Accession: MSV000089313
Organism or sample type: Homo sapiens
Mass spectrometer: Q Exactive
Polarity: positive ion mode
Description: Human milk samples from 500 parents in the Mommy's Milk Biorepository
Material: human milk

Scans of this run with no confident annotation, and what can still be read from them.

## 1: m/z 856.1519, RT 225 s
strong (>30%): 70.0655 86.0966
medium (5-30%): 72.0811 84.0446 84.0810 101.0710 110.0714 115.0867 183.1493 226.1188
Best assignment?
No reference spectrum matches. No formula scored well. Fragments with one fitting formula: 115.0867 C5H11N2O+, 110.0714 C5H8N3+, 101.0710 C4H9N2O+, 86.0966 C5H12N+, 84.0810 C5H10N+, 84.0446 C4H6NO+, 72.0811 C4H10N+, 70.0655 C4H8N+.

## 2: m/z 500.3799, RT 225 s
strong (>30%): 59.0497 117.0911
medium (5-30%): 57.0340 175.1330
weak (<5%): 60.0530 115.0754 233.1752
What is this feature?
Likely PPG (8), CC(O)COC(C)COC(C)COC(C)COC(C)COC(C)COC(C)COC(C)CO (C24H50O9, [M+NH4]+). Class: Organooxygen compounds. Estimated probability 0.72.
Structure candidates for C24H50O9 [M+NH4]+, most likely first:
- 0.72 PPG (8), CC(O)COC(C)COC(C)COC(C)COC(C)COC(C)COC(C)COC(C)CO
- 0.06 CC(O)COC(C)COC(C)COC(C)COCC(C)OCC(C)OCC(C)OCC(C)O
- 0.22 other
Fragment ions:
- 57.0340: C3H5O+
- 59.0497: C3H7O+
- 117.0911: C6H13O2+
- 175.1330: C9H19O3+
- 233.1752: C12H25O4+

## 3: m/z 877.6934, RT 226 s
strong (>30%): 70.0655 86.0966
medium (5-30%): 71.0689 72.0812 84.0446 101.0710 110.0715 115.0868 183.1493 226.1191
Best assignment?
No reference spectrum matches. No formula scored well. Fragments with one fitting formula: 115.0868 C5H11N2O+, 110.0715 C5H8N3+, 101.0710 C4H9N2O+, 86.0966 C5H12N+, 84.0446 C4H6NO+, 72.0812 C4H10N+, 70.0655 C4H8N+.

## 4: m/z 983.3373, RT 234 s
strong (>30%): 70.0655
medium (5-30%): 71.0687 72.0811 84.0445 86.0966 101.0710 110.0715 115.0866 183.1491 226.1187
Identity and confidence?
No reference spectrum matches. No formula scored well. Fragments with one fitting formula: 115.0866 C5H11N2O+, 110.0715 C5H8N3+, 101.0710 C4H9N2O+, 86.0966 C5H12N+, 84.0445 C4H6NO+, 72.0811 C4H10N+, 70.0655 C4H8N+.

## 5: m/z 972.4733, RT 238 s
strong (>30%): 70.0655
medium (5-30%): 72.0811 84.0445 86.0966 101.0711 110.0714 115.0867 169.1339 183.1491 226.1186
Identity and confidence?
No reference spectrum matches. No formula scored well. Fragments with one fitting formula: 169.1339 C9H17N2O+, 115.0867 C5H11N2O+, 110.0714 C5H8N3+, 101.0711 C4H9N2O+, 86.0966 C5H12N+, 84.0445 C4H6NO+, 72.0811 C4H10N+, 70.0655 C4H8N+.

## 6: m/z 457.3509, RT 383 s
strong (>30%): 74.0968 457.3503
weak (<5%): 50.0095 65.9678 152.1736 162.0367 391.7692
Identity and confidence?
The ion is C24H50NaO6+. Another ion of the same compound would help confirm this. Much of the strong signal is not assigned to this ion.
